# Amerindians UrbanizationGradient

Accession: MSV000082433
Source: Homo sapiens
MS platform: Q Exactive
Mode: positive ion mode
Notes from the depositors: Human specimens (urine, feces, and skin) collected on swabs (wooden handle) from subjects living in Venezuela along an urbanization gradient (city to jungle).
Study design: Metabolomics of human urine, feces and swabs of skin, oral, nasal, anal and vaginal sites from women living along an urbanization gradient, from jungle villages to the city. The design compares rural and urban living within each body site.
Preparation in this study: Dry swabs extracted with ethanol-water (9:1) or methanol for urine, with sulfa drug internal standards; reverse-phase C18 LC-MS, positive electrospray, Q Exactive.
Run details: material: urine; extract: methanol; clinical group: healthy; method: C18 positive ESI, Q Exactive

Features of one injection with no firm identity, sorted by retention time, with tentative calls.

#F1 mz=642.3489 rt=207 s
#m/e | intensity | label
76.040 | 43 | C2H6NO2+
121.101 | 7 | C9H13+
141.018 | 11 | C6H5O4+
145.101 | 7 | C11H13+
158.081 | 13 | C7H12NO3+
159.117 | 12 | C12H15+
199.148 | 7 | C15H19+
211.148 | 8 | C16H19+
213.164 | 13 | C16H21+
319.242 | 27 | C24H31+
337.252 | 58 | C24H33O+
355.263 | 19 | C24H35O2+
400.285 | 25 | C25H38NO3+
412.285 | 76 | C26H38NO3+
413.288 | 9 | 
430.295 | 100 | C26H40NO4+
431.299 | 11 | 
448.305 | 19 | C26H42NO5+
Result: [M+H]+ of C32H51NO12; a weak lead is CC(CCC(=O)NCC(=O)O)C1CCC2C3C(O)CC4CC(OC5OC(C(=O)O)C(O)C(O)C5O)CCC4(C)C3CC(O)C12C or something close to it. Likely class: Steroids and steroid derivatives. (p = 0.52).
Chance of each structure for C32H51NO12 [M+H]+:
  CC(CCC(=O)NCC(=O)O)C1CCC2C3C(O)CC4CC(OC5OC(C(=O)O)C(O)C(O)C5O)CCC4(C)C3CC(O)C12C, p=9%
  CC(CCC(=O)NCC(=O)O)C1CCC2C3CCC4CC(OC5OC(C(=O)O)C(O)C(O)C5O)CC(O)C4(C)C3CC(O)C12C, p=4%
  CC(CCC(=O)NCC(=O)O)C1CCC2C3C(O)CC4CC(O)CCC4(C)C3CC(OC3OC(C(=O)O)C(O)C(O)C3O)C12C (in silico), p=3%
  something else, p=84%

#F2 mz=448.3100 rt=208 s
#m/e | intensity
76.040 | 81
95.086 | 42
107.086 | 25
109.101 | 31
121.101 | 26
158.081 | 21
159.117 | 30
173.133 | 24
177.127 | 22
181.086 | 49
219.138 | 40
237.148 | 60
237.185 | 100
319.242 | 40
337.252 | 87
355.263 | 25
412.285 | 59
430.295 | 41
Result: Fragments with one fitting formula: 173.133 C13H17+, 159.117 C12H15+, 158.081 C7H12NO3+, 121.101 C9H13+, 109.101 C8H13+, 107.086 C8H11+, 95.086 C7H11+, 76.040 C2H6NO2+.

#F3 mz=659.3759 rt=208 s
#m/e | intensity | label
76.040 | 30 | C2H6NO2+
121.101 | 4 | C9H13+
141.018 | 10 | C6H5O4+
158.081 | 8 | C7H12NO3+
159.117 | 7 | C12H15+
199.148 | 5 | C15H19+
213.164 | 8 | C16H21+
227.180 | 5 | C17H23+
319.242 | 18 | C24H31+
337.253 | 43 | C24H33O+
355.263 | 14 | C24H35O2+
400.285 | 19 | C25H38NO3+
412.285 | 60 | 
413.288 | 7 | 
430.295 | 100 | C26H40NO4+
431.299 | 13 | 
448.306 | 32 | C26H42NO5+
466.317 | 20 | C26H44NO6+
Result: [M+NH4]+ of C32H51NO12; a weak lead is CC(CCC(=O)NCC(=O)O)C1CCC2C3C(O)CC4CC(OC5OC(C(=O)O)C(O)C(O)C5O)CCC4(C)C3CC(O)C12C or something close to it. (p = 0.52).
Chance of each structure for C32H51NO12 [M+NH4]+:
  CC(CCC(=O)NCC(=O)O)C1CCC2C3CCC4CC(OC5OC(C(=O)O)C(O)C(O)C5O)CC(O)C4(C)C3CC(O)C12C, p=5%
  CC(CCC(=O)NCC(=O)O)C1CCC2C3C(O)CC4CC(OC5OC(C(=O)O)C(O)C(O)C5O)CCC4(C)C3CC(O)C12C, p=4%
  CC(CCC(=O)NCC(=O)O)C1CCC2C3C(OC4OC(C(=O)O)C(O)C(O)C4O)C(O)C4CC(O)CCC4(C)C3CCC12C (in silico), p=3%
  something else, p=88%

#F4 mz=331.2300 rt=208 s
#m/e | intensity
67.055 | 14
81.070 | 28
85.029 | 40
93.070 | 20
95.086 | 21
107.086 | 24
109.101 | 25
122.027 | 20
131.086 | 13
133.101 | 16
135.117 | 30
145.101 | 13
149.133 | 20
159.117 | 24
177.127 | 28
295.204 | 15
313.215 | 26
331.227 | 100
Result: Tentatively the lipid CAR 10:1;O (C17H31NO5, [M+H]+). What was isolated is the M+1 isotope of that ion. (p = 0.57)

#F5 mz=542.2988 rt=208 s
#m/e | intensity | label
57.034 | 32 | C3H5O+
59.050 | 10 | C3H7O+
81.070 | 5 | C6H9+
85.029 | 6 | C4H5O2+
99.081 | 8 | C6H11O+
115.075 | 6 | C6H11O2+
135.117 | 4 | C10H15+
141.018 | 6 | C6H5O4+
157.122 | 18 | C9H17O2+
295.205 | 9 | C21H27O+
313.215 | 13 | C21H29O2+
331.195 | 4 | 
331.227 | 100 | C21H31O3+
332.229 | 6 | 
349.231 | 14 | 
Result: Ion C27H44NO10+, likely [M+NH4]+ of C27H40O10; structure open. (p = 0.89).
Chance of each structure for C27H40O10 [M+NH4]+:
  CC12CC(=O)C3C(CCC4CC(O)CCC43C)C1CCC2C(=O)COC1OC(C(=O)O)C(O)C(O)C1O, p=7%
  CC12CC(=O)C3C(CCC4CC(OC5OC(C(=O)O)C(O)C(O)C5O)CCC43C)C1CCC2C(=O)CO, p=6%
  something else, p=87%

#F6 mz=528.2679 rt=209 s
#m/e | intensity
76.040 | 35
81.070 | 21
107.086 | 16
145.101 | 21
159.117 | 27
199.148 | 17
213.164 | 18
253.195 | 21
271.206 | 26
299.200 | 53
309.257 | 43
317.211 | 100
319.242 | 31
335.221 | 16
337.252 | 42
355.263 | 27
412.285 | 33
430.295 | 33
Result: Fragments with one fitting formula: 159.117 C12H15+, 145.101 C11H13+, 107.086 C8H11+, 81.070 C6H9+, 76.040 C2H6NO2+.

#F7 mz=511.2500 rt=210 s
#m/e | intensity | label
60.081 | 9 | 
81.070 | 9 | C6H9+
85.029 | 45 | C4H5O2+
93.070 | 7 | C7H9+
95.086 | 8 | C7H11+
109.101 | 6 | C8H13+
130.086 | 9 | 
135.117 | 8 | C10H15+
144.102 | 8 | 
159.117 | 9 | C12H15+
235.133 | 14 | C14H19O3+
253.195 | 12 | C19H25+
271.205 | 16 | C19H27O+
299.200 | 23 | C20H27O2+
299.236 | 7 | C21H31O+
317.211 | 100 | C20H29O3+
318.214 | 9 | 
335.219 | 16 | 
Result: Ion C26H39O10+, likely [M+H]+ of C26H38O10; structure open. (p = 0.84)

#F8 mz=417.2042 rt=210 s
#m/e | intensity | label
81.034 | 29 | C5H5O+
81.070 | 15 | C6H9+
93.070 | 12 | C7H9+
95.086 | 20 | C7H11+
107.085 | 14 | C8H11+
109.101 | 15 | C8H13+
130.050 | 31 | C5H8NO3+
149.133 | 13 | C11H17+
166.086 | 41 | C9H12NO2+
187.149 | 12 | C14H19+
188.107 | 12 | C12H14NO+
205.159 | 22 | C14H21O+
223.170 | 46 | C14H23O2+
232.097 | 100 | C13H14NO3+
248.128 | 25 | C14H18NO3+
292.117 | 30 | C15H18NO5+
357.180 | 15 | C20H25N2O4+ (loss of C2H4O2)
417.199 | 12 | C22H29N2O6+ precursor
Result: Ion C22H29N2O6+, likely [M+H]+ of C22H28N2O6; structure open. A better scan would help confirm this. (p = 0.77)

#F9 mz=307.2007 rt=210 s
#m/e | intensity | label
83.086 | 5 | C6H11+
122.096 | 34 | C8H12N+
126.091 | 7 | C7H12NO+
164.107 | 10 | C10H14NO+
182.118 | 100 | C10H16NO2+
183.121 | 4 | 
247.180 | 19 | C15H23N2O+ (loss of C2H4O2)
307.201 | 10 | C17H27N2O3+ precursor
Result: Best ion formula, uncertain: C17H27N2O3+. (p = 0.51)

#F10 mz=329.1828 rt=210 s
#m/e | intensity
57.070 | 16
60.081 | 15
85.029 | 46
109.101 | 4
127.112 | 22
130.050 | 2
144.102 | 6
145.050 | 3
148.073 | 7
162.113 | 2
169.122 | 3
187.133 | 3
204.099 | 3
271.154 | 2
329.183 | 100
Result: Fragments with one fitting formula: 109.101 C8H13+, 85.029 C4H5O2+, 60.081 C3H10N+, 57.070 C4H9+.

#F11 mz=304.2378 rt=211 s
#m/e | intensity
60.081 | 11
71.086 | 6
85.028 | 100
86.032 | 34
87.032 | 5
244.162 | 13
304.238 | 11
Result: Fragments with one fitting formula: 85.028 C4H5O2+, 71.086 C5H11+, 60.081 C3H10N+.

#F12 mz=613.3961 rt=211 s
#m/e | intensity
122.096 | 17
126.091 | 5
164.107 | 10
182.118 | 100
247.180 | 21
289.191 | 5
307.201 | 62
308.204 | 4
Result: Possibly a dimer of the ion at 307.201. Fragments with one fitting formula: 164.107 C10H14NO+, 122.096 C8H12N+. Formula candidates: C34H53N4O6+ (95% of fragment height).

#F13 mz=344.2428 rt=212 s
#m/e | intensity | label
60.081 | 17 | C3H10N+
67.055 | 21 | C5H7+
81.070 | 57 | C6H9+
83.086 | 4 | C6H11+
85.029 | 19 | C4H5O2+
95.086 | 7 | C7H11+
107.086 | 4 | C8H11+
109.101 | 5 | C8H13+
121.101 | 4 | C9H13+
123.117 | 73 | C9H15+
128.071 | 4 | C6H10NO2+
141.127 | 47 | C9H17O+
144.102 | 6 | C7H14NO2+
147.117 | 5 | C11H15+
186.058 | 4 | 
191.089 | 10 | 
285.168 | 7 | C15H25O5+ (loss of C3H9N)
344.243 | 100 | C18H34NO5+ precursor
Result: Ion C18H34NO5+, likely [M+H]+ of C18H33NO5; structure open. (p = 0.83)

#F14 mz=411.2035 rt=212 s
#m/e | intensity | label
81.070 | 25 | C6H9+
85.029 | 27 | C4H5O2+
93.070 | 83 | C7H9+
95.086 | 40 | C7H11+
105.070 | 20 | C8H9+
107.086 | 75 | C8H11+
109.101 | 100 | C8H13+
119.086 | 30 | C9H11+
121.101 | 23 | C9H13+
133.101 | 41 | C10H13+
135.117 | 94 | C10H15+
147.117 | 31 | C11H15+
149.096 | 25 | C10H13O+
175.148 | 19 | C13H19+
189.164 | 69 | C14H21+
199.148 | 21 | C15H19+
217.159 | 24 | C15H21O+
235.131 | 47 | 
Result: Best ion formula, uncertain: C21H31O8+. (p = 0.81)

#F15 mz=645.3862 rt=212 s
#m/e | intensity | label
81.070 | 12 | C6H9+
107.086 | 14 | C8H11+
135.117 | 13 | C10H15+
141.091 | 13 | C8H13O2+
145.101 | 12 | C11H13+
159.102 | 21 | C8H15O3+
213.164 | 13 | C16H21+
231.142 | 23 | 
253.195 | 44 | C19H25+
281.226 | 16 | C21H29+
337.252 | 14 | C24H33O+
379.300 | 27 | 
397.310 | 61 | 
412.285 | 25 | 
415.321 | 100 | C27H43O3+
416.325 | 14 | 
430.295 | 12 | 
433.331 | 31 | C27H45O4+
Result: Best ion formula, uncertain: C33H57O12+. (p = 0.59)

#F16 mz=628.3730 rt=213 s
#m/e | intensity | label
76.040 | 16 | C2H6NO2+
107.086 | 6 | C8H11+
135.117 | 11 | C10H15+
153.127 | 12 | C10H17O+
158.081 | 12 | C7H12NO3+
159.117 | 8 | C12H15+
199.148 | 8 | C15H19+
209.133 | 17 | C16H17+
213.164 | 10 | C16H21+
227.144 | 13 | C16H19O+
227.179 | 8 | C17H23+
231.141 | 28 | 
248.168 | 12 | 
319.242 | 25 | C24H31+
337.252 | 50 | C24H33O+
412.285 | 100 | 
413.288 | 10 | 
430.295 | 32 | C26H40NO4+
Result: Ion C32H54NO11+, likely [M+H]+ of C32H53NO11; structure open. (p = 0.95).
Chance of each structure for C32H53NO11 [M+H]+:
  CC(CCC(=O)NCC(=O)O)C1CCC2C3C(O)CC4CC(OC5OC(CO)C(O)C(O)C5O)CCC4(C)C3CC(O)C12C (in silico), p=8%
  CC(CCC(=O)NCC(=O)O)C1CCC2C3C(O)CC4CC(O)CCC4(C)C3CC(OC3OC(CO)C(O)C(O)C3O)C12C (in silico), p=3%
  something else, p=89%

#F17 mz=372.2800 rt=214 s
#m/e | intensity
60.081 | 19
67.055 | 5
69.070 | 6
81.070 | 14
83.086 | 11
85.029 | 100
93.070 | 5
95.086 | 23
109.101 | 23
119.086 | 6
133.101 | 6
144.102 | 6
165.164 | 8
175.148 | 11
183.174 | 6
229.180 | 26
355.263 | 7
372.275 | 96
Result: Fragments with one fitting formula: 165.164 C12H21+, 133.101 C10H13+, 119.086 C9H11+, 109.101 C8H13+, 95.086 C7H11+, 93.070 C7H9+, 85.029 C4H5O2+, 83.086 C6H11+, 81.070 C6H9+, 69.070 C5H9+, 67.055 C5H7+, 60.081 C3H10N+.

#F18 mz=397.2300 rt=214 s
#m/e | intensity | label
60.081 | 7 | C3H10N+
81.070 | 9 | C6H9+
84.081 | 100 | C5H10N+
85.029 | 23 | C4H5O2+
95.086 | 8 | C7H11+
107.086 | 6 | C8H11+
129.102 | 60 | C6H13N2O+
130.086 | 47 | C6H12NO2+
147.117 | 6 | C11H15+
165.127 | 13 | C11H17O+
173.092 | 8 | C7H13N2O3+
203.180 | 6 | C15H23+
209.117 | 22 | C12H17O3+
235.133 | 6 | C14H19O3+
272.128 | 13 | 
316.191 | 6 | C19H26NO3+ (loss of CH7NO3)
379.223 | 28 | C20H31N2O5+ (loss of H2O)
397.233 | 10 | C20H33N2O6+ precursor
Result: Ion C20H33N2O6+, likely [M+H]+ of C20H32N2O6; structure open. (p = 0.70)

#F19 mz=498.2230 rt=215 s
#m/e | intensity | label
120.081 | 14 | C8H10N+
129.018 | 14 | C5H5O4+
148.076 | 100 | C9H10NO+
157.013 | 9 | C6H5O5+
185.081 | 11 | C9H13O4+
255.113 | 10 | C15H15N2O2+
273.123 | 43 | C15H17N2O3+
315.133 | 11 | C17H19N2O4+
333.144 | 95 | C17H21N2O5+
334.148 | 7 | 
345.145 | 7 | C18H21N2O5+
480.214 | 12 | C26H30N3O6+ (loss of H2O)
Result: Ion C26H32N3O7+, likely [M+H]+ of C26H31N3O7; structure open. (p = 0.74)

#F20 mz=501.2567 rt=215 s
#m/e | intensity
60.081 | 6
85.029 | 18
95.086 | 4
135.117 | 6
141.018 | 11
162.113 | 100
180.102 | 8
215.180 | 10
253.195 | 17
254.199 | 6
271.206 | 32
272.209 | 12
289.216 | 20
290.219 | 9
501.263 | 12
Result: Fragments with one fitting formula: 162.113 C7H16NO3+, 135.117 C10H15+, 85.029 C4H5O2+, 60.081 C3H10N+.

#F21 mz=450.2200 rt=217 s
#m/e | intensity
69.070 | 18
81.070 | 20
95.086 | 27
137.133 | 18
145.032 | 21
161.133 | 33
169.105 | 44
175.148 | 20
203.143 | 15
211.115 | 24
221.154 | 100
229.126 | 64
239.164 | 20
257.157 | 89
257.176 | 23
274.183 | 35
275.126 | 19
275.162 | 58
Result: Fragments with one fitting formula: 161.133 C12H17+, 137.133 C10H17+, 95.086 C7H11+, 81.070 C6H9+, 69.070 C5H9+.

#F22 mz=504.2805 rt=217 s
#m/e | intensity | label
60.081 | 11 | C3H10N+
69.070 | 9 | C5H9+
83.086 | 7 | C6H11+
85.029 | 100 | C4H5O2+
149.132 | 6 | C11H17+
167.143 | 6 | C11H19O+
269.174 | 18 | C15H25O4+
328.248 | 93 | C18H34NO4+
329.251 | 7 | 
504.280 | 24 | C24H42NO10+ precursor
Result: Best ion formula, uncertain: C24H42NO10+. A better scan would help confirm this. (p = 0.79)

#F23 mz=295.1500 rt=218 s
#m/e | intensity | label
55.055 | 7 | C4H7+
79.002 | 8 | 
79.054 | 11 | C6H7+
81.070 | 6 | C6H9+
93.070 | 17 | C7H9+
95.086 | 8 | C7H11+
96.028 | 8 | 
107.086 | 5 | C8H11+
109.101 | 9 | C8H13+
121.101 | 8 | C9H13+
130.050 | 6 | 
131.086 | 5 | C10H11+
133.101 | 6 | C10H13+
149.096 | 5 | C10H13O+
249.097 | 5 | 
259.169 | 6 | 
277.216 | 4 | 
295.151 | 100 | C14H24NaO5+ precursor
Result: Best ion formula, uncertain: C14H24NaO5+. Another ion of the same compound would help confirm this. (p = 0.78)

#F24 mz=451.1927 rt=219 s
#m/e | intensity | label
81.070 | 7 | C6H9+
95.086 | 7 | C7H11+
137.132 | 22 | C10H17+
161.133 | 13 | C12H17+
179.143 | 12 | C12H19O+
221.154 | 9 | C14H21O2+
257.155 | 11 | C17H21O2+
274.183 | 7 | 
275.161 | 100 | C15H24NaO3+
276.165 | 7 | 
451.191 | 4 | C21H32NaO9+ precursor
Result: Best ion formula, uncertain: C21H32NaO9+. (p = 0.63)

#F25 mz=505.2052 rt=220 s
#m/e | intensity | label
69.070 | 4 | C5H9+
85.029 | 55 | C4H5O2+
199.021 | 5 | C6H8NaO6+
269.174 | 4 | C15H25O4+
328.248 | 9 | 
329.172 | 100 | C18H26NaO4+
329.252 | 4 | 
330.176 | 8 | 
505.204 | 39 | C24H34NaO10+ precursor
Result: Ion C24H34NaO10+, likely [M+Na]+ of C24H34O10; structure open. (p = 0.78)
